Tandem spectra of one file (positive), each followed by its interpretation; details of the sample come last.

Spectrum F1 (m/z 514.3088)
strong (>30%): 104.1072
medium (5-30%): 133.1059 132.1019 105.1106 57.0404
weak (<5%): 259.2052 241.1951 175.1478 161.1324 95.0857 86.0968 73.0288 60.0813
Formula candidates: C30H45NO4P+, score 0.56. The first would be C30H44NO4P as [M+H]+. Under C30H45NO4P+: assigned ions: 104.1072 C5H14NO+, 60.0813 C3H10N+. RT = 21.0 min

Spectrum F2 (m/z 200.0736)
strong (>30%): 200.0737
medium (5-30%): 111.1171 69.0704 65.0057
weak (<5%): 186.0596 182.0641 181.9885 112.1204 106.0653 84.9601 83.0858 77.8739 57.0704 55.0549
Fragments with one fitting formula: 106.0653 C7H8N+, 83.0858 C6H11+, 69.0704 C5H9+, 57.0704 C4H9+, 55.0549 C4H7+. RT = 21.0 min

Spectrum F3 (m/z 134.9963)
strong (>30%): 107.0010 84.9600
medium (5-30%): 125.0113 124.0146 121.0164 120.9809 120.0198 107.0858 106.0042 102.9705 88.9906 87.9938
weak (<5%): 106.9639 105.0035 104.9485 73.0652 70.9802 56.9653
Likely metal adduct ion. (p = 0.83). RT = 21.0 min

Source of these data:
Sample origin: Pavona decussata
MS platform: ThermoTM Q-ExactiveTM mass spectrometer
Preparation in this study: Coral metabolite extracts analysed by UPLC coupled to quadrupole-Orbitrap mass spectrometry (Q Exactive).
Material: coral
Study: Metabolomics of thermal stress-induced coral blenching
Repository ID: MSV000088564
